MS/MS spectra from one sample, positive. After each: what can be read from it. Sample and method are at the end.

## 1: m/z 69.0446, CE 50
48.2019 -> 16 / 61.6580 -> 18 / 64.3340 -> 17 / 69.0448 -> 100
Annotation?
Composition C3H5N2+; not identified further. Possibly formed in the source. tR 352 s.

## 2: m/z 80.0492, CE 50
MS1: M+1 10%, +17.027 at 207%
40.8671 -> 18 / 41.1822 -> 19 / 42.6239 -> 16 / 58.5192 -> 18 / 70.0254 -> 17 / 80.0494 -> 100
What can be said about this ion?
Tentative composition C5H6N+. Possibly formed in the source. tR 352 s.

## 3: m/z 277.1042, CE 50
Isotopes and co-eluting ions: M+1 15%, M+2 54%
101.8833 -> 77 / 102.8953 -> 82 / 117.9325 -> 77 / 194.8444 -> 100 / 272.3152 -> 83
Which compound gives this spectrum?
Composition C10H22KO6+; not identified further. This ion alone may not settle the call. Much of the strong signal is not assigned to this ion. tR 353 s.

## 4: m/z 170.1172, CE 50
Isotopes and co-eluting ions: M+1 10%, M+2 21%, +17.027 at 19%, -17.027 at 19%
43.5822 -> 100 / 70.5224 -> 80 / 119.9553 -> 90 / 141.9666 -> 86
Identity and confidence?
Tentative composition C9H16NO2+. A better scan would help confirm this. Much of the strong signal is not assigned to this ion. tR 353 s.

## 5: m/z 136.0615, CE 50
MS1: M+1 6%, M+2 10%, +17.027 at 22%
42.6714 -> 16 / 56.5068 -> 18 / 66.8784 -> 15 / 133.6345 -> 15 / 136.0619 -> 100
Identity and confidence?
Composition C5H6N5+; not identified further. A better scan would help confirm this. tR 353 s.

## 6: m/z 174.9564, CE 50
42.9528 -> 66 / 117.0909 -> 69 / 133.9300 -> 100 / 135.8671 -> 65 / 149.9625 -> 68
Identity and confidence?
Likely inorganic or metal-containing ion. tR 353 s.

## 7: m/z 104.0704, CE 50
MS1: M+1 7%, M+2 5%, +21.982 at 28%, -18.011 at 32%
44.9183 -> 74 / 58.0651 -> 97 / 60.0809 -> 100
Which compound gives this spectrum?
Ion C4H10NO2+, likely [M+H]+ of C4H9NO2; structure open. tR 353 s.
Peaks: 60.0809 C3H10N+ (loss of CO2) | 58.0651 C3H8N+ (loss of CH2O2)
Chance of each structure for C4H9NO2 [M+H]+: N-Ethylglycine, CCNCC(=O)O 25% | Dimethylglycine, CN(C)CC(=O)O 7% | Methyl L-alaninate, COC(=O)C(C)N 6% | not listed 62%

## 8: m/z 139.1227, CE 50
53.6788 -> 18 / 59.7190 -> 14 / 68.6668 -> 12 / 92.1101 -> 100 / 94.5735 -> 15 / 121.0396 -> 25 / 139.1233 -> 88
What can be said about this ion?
Composition C8H15N2+; not identified further. A better scan would help confirm this. Much of the strong signal is not assigned to this ion. The spectrum may be mixed. tR 353 s.

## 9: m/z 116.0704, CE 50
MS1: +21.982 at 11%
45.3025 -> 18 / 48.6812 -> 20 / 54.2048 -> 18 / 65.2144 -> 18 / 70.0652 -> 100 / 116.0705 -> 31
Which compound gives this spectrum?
Ion C5H10NO2+, likely [M+H]+ of C5H9NO2; structure open. A better scan would help confirm this. tR 354 s.
Peaks: 116.0705 C5H10NO2+ (precursor) | 70.0652 C4H8N+ (loss of CH2O2)
Chance of each structure for C5H9NO2 [M+H]+: Proline, O=C(O)C1CCCN1 33% | not listed 67%

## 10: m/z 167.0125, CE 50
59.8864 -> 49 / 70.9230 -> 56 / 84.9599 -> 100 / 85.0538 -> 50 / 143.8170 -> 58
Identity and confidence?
Likely inorganic or metal-containing ion. tR 354 s.

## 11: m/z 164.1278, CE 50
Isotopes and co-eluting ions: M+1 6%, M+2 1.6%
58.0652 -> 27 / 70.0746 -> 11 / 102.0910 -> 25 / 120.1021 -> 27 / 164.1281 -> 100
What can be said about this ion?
Likely tris(2-hydroxyethyl)-methylazanium, C[N+](CCO)(CCO)CCO (C7H18NO3, [M]+). Class: Organonitrogen compounds. tR 354 s.
Peaks: 164.1281 C7H18NO3+ (precursor) | 120.1021 C5H14NO2+ (loss of C2H4O) | 102.0910 C5H12NO+ (loss of C2H6O2) | 58.0652 C3H8N+
Chance of each structure for C7H18NO3 [M]+: tris(2-hydroxyethyl)-methylazanium, C[N+](CCO)(CCO)CCO 73% | not listed 27%

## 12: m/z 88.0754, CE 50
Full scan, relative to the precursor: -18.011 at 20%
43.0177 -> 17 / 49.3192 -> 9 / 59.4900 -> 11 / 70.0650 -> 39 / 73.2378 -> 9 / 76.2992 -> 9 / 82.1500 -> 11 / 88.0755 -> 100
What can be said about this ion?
Composition C4H10NO+; not identified further. Possibly formed in the source. tR 354 s.
Peaks: 88.0755 C4H10NO+ (precursor) | 70.0650 C4H8N+ (loss of H2O) | 43.0177 C2H3O+ (loss of C2H7N)

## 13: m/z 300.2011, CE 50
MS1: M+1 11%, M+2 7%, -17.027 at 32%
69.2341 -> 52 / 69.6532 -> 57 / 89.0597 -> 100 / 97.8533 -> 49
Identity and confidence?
Tentative composition C12H30NO7+. This ion alone may not settle the call. Much of the strong signal is not assigned to this ion. tR 354 s.

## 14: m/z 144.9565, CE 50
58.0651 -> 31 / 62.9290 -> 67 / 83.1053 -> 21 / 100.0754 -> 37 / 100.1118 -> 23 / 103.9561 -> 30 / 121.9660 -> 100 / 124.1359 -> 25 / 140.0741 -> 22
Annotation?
Likely inorganic or metal-containing ion. The spectrum may be mixed. tR 354 s.

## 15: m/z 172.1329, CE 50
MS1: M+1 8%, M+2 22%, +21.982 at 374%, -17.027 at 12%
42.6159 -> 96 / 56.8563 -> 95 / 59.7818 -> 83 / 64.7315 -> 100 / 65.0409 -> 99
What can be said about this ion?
Composition C9H18NO2+; not identified further. A better scan would help confirm this. Much of the strong signal is not assigned to this ion. tR 354 s.

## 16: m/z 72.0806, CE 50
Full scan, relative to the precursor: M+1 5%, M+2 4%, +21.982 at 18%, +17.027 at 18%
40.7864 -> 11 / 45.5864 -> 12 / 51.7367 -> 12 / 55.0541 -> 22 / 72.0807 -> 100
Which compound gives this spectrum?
Composition C4H10N+; not identified further. A better scan would help confirm this. tR 354 s.

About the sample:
Instrument: Thermo Orbitrap Exploris 240
Run type: blank
Study: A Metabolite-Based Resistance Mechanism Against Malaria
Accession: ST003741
